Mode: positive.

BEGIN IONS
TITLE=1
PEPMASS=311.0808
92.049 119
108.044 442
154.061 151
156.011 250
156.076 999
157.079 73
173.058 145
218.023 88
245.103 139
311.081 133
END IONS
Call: Likely Sulfadimethoxine, COc1cc(NS(=O)(=O)c2ccc(N)cc2)nc(OC)n1 (C12H14N4O4S, [M+H]+). Likely class: Benzene and substituted derivatives. Elutes at 3.8 min.
Annotated peaks: m/z 92.049 C6H6N+ (piece *c1ccc(N)cc1); m/z 108.044 C6H6NO+; m/z 154.061 C6H8N3O2+ (piece *Nc1cc(OC)nc(OC)n1); m/z 156.011 C6H6NO2S+ (piece *S(=O)(=O)c1ccc(N)cc1); m/z 156.076 C6H10N3O2+ (piece *Nc1cc(OC)nc(OC)n1); m/z 173.058 C9H7N3O+•; m/z 218.023 C6H8N3O4S+ (piece *S(=O)(=O)Nc1cc(OC)nc(OC)n1); m/z 245.103 C12H13N4O2+; m/z 311.081 C12H15N4O4S+ precursor
Candidates for C12H14N4O4S [M+H]+, with the chance of each: Sulfadimethoxine, COc1cc(NS(=O)(=O)c2ccc(N)cc2)nc(OC)n1 (0.79); sulphamoprine, COc1cc(OC)nc(NS(=O)(=O)c2ccc(N)cc2)n1 (0.09); Sulfadoxine, COc1ncnc(NS(=O)(=O)c2ccc(N)cc2)c1OC (0.05); other (0.07)

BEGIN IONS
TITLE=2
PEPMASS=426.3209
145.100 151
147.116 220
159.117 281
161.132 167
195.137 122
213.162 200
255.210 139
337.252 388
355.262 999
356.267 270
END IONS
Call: Likely Muricholic acid, CC(CCC(=O)O)C1CCC2C3C(O)C(O)C4CC(O)CCC4(C)C3CCC12C (C24H40O5, [M+NH4]+). Likely class: Steroids and steroid derivatives. Elutes at 4.8 min.
Annotated peaks: m/z 145.100 C11H13+; m/z 147.116 C11H15+; m/z 159.117 C12H15+; m/z 161.132 C12H17+; m/z 195.137 C12H19O2+; m/z 213.162 C16H21+; m/z 337.252 C24H33O+; m/z 355.262 C24H35O2+
Candidates for C24H40O5 [M+NH4]+, with the chance of each: Muricholic acid, CC(CCC(=O)O)C1CCC2C3C(O)C(O)C4CC(O)CCC4(C)C3CCC12C (0.71); CC(CCC(=O)O)C1CCC2C3C(O)CC4CC(O)CCC4(C)C3C(O)CC12C (0.05); other (0.24)

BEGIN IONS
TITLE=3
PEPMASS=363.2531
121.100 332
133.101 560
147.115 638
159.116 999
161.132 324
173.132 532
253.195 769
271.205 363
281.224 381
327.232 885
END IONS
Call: Likely formula C22H34O4 ([M+H]+, ion C22H35O4+). Likely class: Steroids and steroid derivatives. Elutes at 4.5 min.
Annotated peaks: m/z 133.101 C10H13+; m/z 159.116 C12H15+; m/z 161.132 C12H17+; m/z 173.132 C13H17+; m/z 253.195 C19H25+; m/z 271.205 C19H27O+; m/z 327.232 C22H31O2+
Candidates, with the chance of each: Dinorhyocholic acid, CC(C(=O)O)C1CCC2C3C(O)C(O)C4CC(O)CCC4(C)C3CCC12C as [M+H-H2O]+ (0.12); CC1C(=O)OC2CC3C4CCC5CC(O)C(O)CC5(C)C4CCC3(C)C21 as [M+H]+ (0.09); CC(C(=O)O)C1CCC2C3CCC4CC(O)CCC4(C)C3C(=O)CC12C as [M+H]+ (0.08); Dinoravicholic acid, CC(C(=O)O)C1C(O)CC2C3C(O)CC4CC(O)CCC4(C)C3CCC21C as [M+H-H2O]+ (0.07); other (0.64)

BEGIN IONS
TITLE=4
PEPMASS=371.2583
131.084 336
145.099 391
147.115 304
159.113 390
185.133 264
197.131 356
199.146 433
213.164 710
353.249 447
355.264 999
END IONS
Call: Ion formula C24H35O3+; adduct and structure open. This scan alone may not settle the call. Elutes at 4.6 min.

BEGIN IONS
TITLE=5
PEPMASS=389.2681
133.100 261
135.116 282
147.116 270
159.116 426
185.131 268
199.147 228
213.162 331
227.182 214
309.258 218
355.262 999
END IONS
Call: Ion formula C24H37O4+; adduct and structure open. Elutes at 4.7 min.

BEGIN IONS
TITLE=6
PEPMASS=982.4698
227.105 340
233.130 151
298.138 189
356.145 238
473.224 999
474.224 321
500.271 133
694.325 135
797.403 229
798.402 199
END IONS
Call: No confident match or formula. Elutes at 3.9 min.

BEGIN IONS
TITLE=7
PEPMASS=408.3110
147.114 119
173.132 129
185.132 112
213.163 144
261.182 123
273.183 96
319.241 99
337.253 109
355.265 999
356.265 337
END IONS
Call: Likely formula C24H38O4 ([M+NH4]+, ion C24H42NO4+). Elutes at 5.8 min.

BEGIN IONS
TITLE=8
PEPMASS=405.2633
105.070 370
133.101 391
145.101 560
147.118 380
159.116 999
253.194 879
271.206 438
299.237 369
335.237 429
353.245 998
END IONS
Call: Likely formula C24H36O5 ([M+H]+, ion C24H37O5+). Elutes at 4.4 min.

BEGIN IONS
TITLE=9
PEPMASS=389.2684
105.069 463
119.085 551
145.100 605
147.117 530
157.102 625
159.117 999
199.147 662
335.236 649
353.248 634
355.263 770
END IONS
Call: Tentatively CC(CCC(=O)O)C1CCC2C3C(=O)C(O)C4CC(O)CCC4(C)C3CCC12C or a related isomer (C24H38O5, [M+H-H2O]+). Likely class: Steroids and steroid derivatives. Elutes at 4.9 min.
Annotated peaks: m/z 105.069 C8H9+; m/z 119.085 C9H11+; m/z 147.117 C11H15+; m/z 159.117 C12H15+; m/z 335.236 C24H31O+; m/z 353.248 C24H33O2+
Candidates, with the chance of each: 3,12-Diketocholanic acid, CC(CCC(=O)O)C1CCC2C3CCC4CC(=O)CCC4(C)C3CC(=O)C12C as [M+H]+ (0.27); CC(CCC(=O)O)C1CCC2C3C(=O)C(O)C4CC(O)CCC4(C)C3CCC12C as [M+H-H2O]+ (0.06); 7-Ketodeoxycholic acid, CC(CCC(=O)O)C1CCC2C3C(=O)CC4CC(O)CCC4(C)C3CC(O)C12C as [M+H-H2O]+ (0.04); 3,7-Diketocholanic acid, CC(CCC(=O)O)C1CCC2C3C(=O)CC4CC(=O)CCC4(C)C3CCC12C as [M+H]+ (0.03); CC(CCC(=O)O)C1CCC2C3C(=O)CC4CC(O)CCC4(C)C3C(O)CC12C as [M+H-H2O]+ (0.03); other (0.57)

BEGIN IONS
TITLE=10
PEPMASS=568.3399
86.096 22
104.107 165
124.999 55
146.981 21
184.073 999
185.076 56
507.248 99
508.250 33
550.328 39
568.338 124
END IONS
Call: Probably LPC 22:6, C30H50NO7P, as [M+H]+. Elutes at 6.3 min.
Annotated peaks: m/z 104.107 C5H14NO+; m/z 124.999 C2H6O4P+; m/z 184.073 C5H15NO4P+; m/z 568.338 C30H51NO7P+ precursor

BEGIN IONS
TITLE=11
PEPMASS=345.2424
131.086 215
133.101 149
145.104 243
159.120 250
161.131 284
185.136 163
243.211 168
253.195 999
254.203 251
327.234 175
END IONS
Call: Ion formula C22H33O3+; adduct and structure open. Elutes at 4.3 min.

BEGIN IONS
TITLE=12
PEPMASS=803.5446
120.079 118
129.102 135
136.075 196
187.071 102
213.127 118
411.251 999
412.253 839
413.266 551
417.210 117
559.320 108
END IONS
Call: Low-mass fragments fit 136.075 C8H10NO+, 129.102 C6H13N2O+. Commonly read as 136.075 (tyrosine immonium), though other structures fit. Elutes at 5.7 min.

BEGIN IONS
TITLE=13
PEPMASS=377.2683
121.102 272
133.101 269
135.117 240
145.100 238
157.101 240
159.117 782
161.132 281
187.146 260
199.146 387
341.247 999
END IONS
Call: Tentatively Norcholic acid, CC(CC(=O)O)C1CCC2C3C(O)CC4CC(O)CCC4(C)C3CC(O)C12C (C23H38O5, [M+H-H2O]+). Elutes at 4.6 min.
Annotated peaks: m/z 121.102 C9H13+; m/z 133.101 C10H13+; m/z 135.117 C10H15+; m/z 145.100 C11H13+; m/z 157.101 C12H13+; m/z 159.117 C12H15+; m/z 161.132 C12H17+; m/z 341.247 C23H33O2+
Candidates, with the chance of each: Norcholic acid, CC(CC(=O)O)C1CCC2C3C(O)CC4CC(O)CCC4(C)C3CC(O)C12C as [M+H-H2O]+ (0.56); Noravicholic acid, CC(CC(=O)O)C1C(O)CC2C3C(O)CC4CC(O)CCC4(C)C3CCC21C as [M+H-H2O]+ (0.06); CC(CC(=O)O)C1CCC2C3C=CC4CC(O)CCC4(C)C3CC(O)C12C as [M+H]+ (0.05); Norhyocholic acid, CC(CC(=O)O)C1CCC2C3C(O)C(O)C4CC(O)CCC4(C)C3CCC12C as [M+H-H2O]+ (0.03); other (0.30)

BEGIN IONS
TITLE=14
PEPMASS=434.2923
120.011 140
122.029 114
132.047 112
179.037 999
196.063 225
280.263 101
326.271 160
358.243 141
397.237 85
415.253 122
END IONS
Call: Tentatively CCCCCCCCCCCCCCCC(=O)NC(CSCC(O)CO)C(=O)O or a related isomer (C22H43NO5S, [M+H]+). Likely class: Carboxylic acids and derivatives. This scan alone may not settle the call. Elutes at 6.9 min.
Annotated peaks: m/z 120.011 C3H6NO2S+; m/z 132.047 C5H10NOS+; m/z 179.037 C6H11O4S+; m/z 196.063 C6H14NO4S+; m/z 280.263 C18H34NO+
Candidates for C22H43NO5S [M+H]+, with the chance of each: CCCCCCCCCCCCCCCC(=O)NC(CSCC(O)CO)C(=O)O (0.62); CCCCCCCCCCCCCCCC(=O)NC(CSC(CO)CO)C(=O)O (0.04); other (0.34)

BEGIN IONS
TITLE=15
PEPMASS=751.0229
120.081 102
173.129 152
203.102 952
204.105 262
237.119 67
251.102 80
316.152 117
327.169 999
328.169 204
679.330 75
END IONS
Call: Low-mass fragments fit 173.129 C8H17N2O2+. Elutes at 4.2 min.

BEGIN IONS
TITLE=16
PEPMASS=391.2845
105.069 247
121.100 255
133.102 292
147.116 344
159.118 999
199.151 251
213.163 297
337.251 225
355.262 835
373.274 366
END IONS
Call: Ion formula C24H39O4+; adduct and structure open. Likely class: Steroids and steroid derivatives. Possibly formed in the source. Elutes at 5.5 min.
Annotated peaks: m/z 105.069 C8H9+; m/z 121.100 C9H13+; m/z 147.116 C11H15+; m/z 213.163 C16H21+; m/z 337.251 C24H33O+; m/z 355.262 C24H35O2+; m/z 373.274 C24H37O3+

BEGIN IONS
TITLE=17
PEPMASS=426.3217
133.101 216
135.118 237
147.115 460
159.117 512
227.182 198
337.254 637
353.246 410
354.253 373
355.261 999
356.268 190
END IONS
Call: Tentatively Muricholic acid, CC(CCC(=O)O)C1CCC2C3C(O)C(O)C4CC(O)CCC4(C)C3CCC12C (C24H40O5, [M+NH4]+). Elutes at 5.0 min.

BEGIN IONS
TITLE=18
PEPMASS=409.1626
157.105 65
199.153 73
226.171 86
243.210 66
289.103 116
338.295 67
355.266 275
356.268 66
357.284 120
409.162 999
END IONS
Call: Ion formula probably C22H26NaO6+. This scan alone may not settle the call. Elutes at 5.5 min.

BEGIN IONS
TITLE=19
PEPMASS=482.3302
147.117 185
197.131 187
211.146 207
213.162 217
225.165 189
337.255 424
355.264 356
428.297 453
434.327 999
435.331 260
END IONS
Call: Ion formula C27H48NO4S+; adduct and structure open. This scan alone may not settle the call. Elutes at 5.2 min.

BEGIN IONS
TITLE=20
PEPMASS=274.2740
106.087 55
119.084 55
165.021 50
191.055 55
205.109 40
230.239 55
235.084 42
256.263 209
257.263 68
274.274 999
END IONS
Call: Ion formula C16H36NO2+; adduct and structure open. Elutes at 5.2 min.

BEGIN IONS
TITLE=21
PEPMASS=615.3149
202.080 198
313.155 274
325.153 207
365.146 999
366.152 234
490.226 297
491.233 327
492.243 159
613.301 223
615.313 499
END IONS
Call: Tentatively Urobilinogen, CCC1=C(C)C(Cc2[nH]c(Cc3[nH]c(CC4NC(=O)C(C)=C4CC)c(C)c3CCC(=O)O)c(CCC(=O)O)c2C)NC1=O (C33H44N4O6, [M+Na]+). Likely class: Tetrapyrroles and derivatives. Elutes at 4.2 min.
Annotated peaks: m/z 202.080 C5H13N3NaO4+; m/z 325.153 C19H21N2O3+; m/z 491.233 C32H31N2O3+; m/z 615.313 C33H44N4NaO6+ precursor
Candidates for C33H44N4O6 [M+Na]+, with the chance of each: Urobilinogen, CCC1=C(C)C(Cc2[nH]c(Cc3[nH]c(CC4NC(=O)C(C)=C4CC)c(C)c3CCC(=O)O)c(CCC(=O)O)c2C)NC1=O (0.57); CCC1=C(C)C(Cc2[nH]c(Cc3[nH]c(CC4NC(=O)C(CC)=C4C)c(C)c3CCC(=O)O)c(CCC(=O)O)c2C)NC1=O (0.05); other (0.38)

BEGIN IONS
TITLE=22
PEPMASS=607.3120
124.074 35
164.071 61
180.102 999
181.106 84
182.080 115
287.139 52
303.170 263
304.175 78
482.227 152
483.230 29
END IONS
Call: Likely formula C33H42N4O7 ([M+H]+, ion C33H43N4O7+). Likely class: Tetrapyrroles and derivatives. Elutes at 4.5 min.
Annotated peaks: m/z 164.071 C9H10NO2+; m/z 180.102 C10H14NO2+; m/z 182.080 C9H12NO3+; m/z 287.139 C16H19N2O3+; m/z 303.170 C17H23N2O3+; m/z 482.227 C26H32N3O6+

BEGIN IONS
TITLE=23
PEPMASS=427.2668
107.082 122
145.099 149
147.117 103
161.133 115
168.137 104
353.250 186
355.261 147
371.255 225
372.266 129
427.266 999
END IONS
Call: Low-mass fragments fit 161.133 C12H17+. Elutes at 4.6 min.

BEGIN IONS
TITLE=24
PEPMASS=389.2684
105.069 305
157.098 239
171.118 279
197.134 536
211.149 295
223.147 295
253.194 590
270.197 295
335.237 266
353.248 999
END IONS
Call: Ion formula C24H37O4+; adduct and structure open. Elutes at 4.5 min.

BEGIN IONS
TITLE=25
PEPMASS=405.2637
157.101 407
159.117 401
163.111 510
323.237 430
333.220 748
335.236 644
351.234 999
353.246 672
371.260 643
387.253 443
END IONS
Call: Likely formula C24H36O5 ([M+H]+, ion C24H37O5+). Elutes at 4.6 min.

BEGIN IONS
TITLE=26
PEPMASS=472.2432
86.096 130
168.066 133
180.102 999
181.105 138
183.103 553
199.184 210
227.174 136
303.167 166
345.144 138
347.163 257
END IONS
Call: Low-mass fragments fit 168.066 C8H10NO3+, 86.096 C5H12N+. Elutes at 4.1 min.

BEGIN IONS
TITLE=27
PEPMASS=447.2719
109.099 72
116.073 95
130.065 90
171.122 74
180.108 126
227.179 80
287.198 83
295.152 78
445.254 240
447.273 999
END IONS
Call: Ion formula probably C24H40NaO6+. This scan alone may not settle the call. Elutes at 4.2 min.

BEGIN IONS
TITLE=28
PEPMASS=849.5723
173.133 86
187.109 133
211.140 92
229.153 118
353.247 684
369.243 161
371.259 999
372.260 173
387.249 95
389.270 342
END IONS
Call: Ion formula C48H81O12+; adduct and structure open. Elutes at 4.3 min.

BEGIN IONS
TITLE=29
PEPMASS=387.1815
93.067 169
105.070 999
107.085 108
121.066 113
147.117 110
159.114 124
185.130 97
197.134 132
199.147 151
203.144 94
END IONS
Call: Likely formula C22H26O6 ([M+H]+, ion C22H27O6+). This scan alone may not settle the call. Elutes at 5.5 min.
Annotated peaks: m/z 105.070 C8H9+; m/z 107.085 C8H11+; m/z 147.117 C11H15+; m/z 199.147 C15H19+
Candidates for C22H26O6 [M+H]+, with the chance of each: Cc1ccc(C2OC3COC(c4ccc(C)cc4)OC3C(C(O)CO)O2)cc1 (0.36); Cc1cccc(C2OC3COC(c4cccc(C)c4)OC3C(C(O)CO)O2)c1 (0.06); Cc1ccc(C2OC3COC(c4ccccc4C)OC3C(C(O)CO)O2)cc1 (0.04); other (0.54)

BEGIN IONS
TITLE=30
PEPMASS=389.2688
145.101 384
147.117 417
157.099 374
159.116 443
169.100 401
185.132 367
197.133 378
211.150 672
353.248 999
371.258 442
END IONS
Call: Ion formula C24H37O4+; adduct and structure open. Likely class: Steroids and steroid derivatives. Elutes at 4.7 min.
Annotated peaks: m/z 145.101 C11H13+; m/z 147.117 C11H15+; m/z 159.116 C12H15+; m/z 169.100 C13H13+; m/z 185.132 C14H17+; m/z 371.258 C24H35O3+

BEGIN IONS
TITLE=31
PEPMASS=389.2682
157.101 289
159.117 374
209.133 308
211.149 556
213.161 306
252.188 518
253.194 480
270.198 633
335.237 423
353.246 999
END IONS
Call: Likely formula C24H40O6 ([M+H-2H2O]+, ion C24H37O4+). Elutes at 4.5 min.
Annotated peaks: m/z 157.101 C12H13+; m/z 159.117 C12H15+; m/z 253.194 C19H25+; m/z 270.198 C19H26O+•; m/z 335.237 C24H31O+; m/z 353.246 C24H33O2+
Candidates for C24H40O6 [M+H-2H2O]+, with the chance of each: CC(CCC(=O)O)C1C(O)CC2C3C(O)C(O)C4CC(O)CCC4(C)C3CCC21C (in silico) (0.19); other (0.81)

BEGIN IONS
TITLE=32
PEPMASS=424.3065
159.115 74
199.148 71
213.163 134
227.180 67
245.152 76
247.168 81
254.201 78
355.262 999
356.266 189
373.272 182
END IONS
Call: Ion formula probably C24H42NO5+. Elutes at 5.2 min.

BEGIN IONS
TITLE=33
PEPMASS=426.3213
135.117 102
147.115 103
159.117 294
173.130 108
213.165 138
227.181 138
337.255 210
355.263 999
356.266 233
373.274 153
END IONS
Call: Tentatively cholic acid, CC(CCC(=O)O)C1CCC2C3C(O)CC4CC(O)CCC4(C)C3CC(O)C12C or a related isomer (C24H40O5, [M+NH4]+). Likely class: Steroids and steroid derivatives. This scan alone may not settle the call. Elutes at 5.0 min.
Annotated peaks: m/z 135.117 C10H15+; m/z 159.117 C12H15+; m/z 355.263 C24H35O2+; m/z 373.274 C24H37O3+
Candidates for C24H40O5 [M+NH4]+, with the chance of each: Muricholic acid, CC(CCC(=O)O)C1CCC2C3C(O)C(O)C4CC(O)CCC4(C)C3CCC12C (0.25); 1beta,3alpha,7alpha-Trihydroxy-5beta-cholan-24-oic Acid, CC(CCC(=O)O)C1CCC2C3C(O)CC4CC(O)CC(O)C4(C)C3CCC12C (0.11); 1,3,12-Trihydroxycholan-24-oic acid, CC(CCC(=O)O)C1CCC2C3CCC4CC(O)CC(O)C4(C)C3CC(O)C12C (0.07); cholic acid, CC(CCC(=O)O)C1CCC2C3C(O)CC4CC(O)CCC4(C)C3CC(O)C12C (0.06); avicholic acid, CC(CCC(=O)O)C1C(O)CC2C3C(O)CC4CC(O)CCC4(C)C3CCC21C (0.04); other (0.47)

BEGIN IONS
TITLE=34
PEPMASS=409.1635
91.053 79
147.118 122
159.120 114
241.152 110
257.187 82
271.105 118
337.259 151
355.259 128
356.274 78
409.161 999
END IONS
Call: Ion formula probably C22H26NaO6+. This scan alone may not settle the call. Elutes at 5.5 min.

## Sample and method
Source: Mus musculus
Mass spectrometer: impact
Method: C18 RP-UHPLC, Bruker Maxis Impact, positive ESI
Health: healthy
Extract: methanol-water (1:1)
Material: caecum tissue
Dataset: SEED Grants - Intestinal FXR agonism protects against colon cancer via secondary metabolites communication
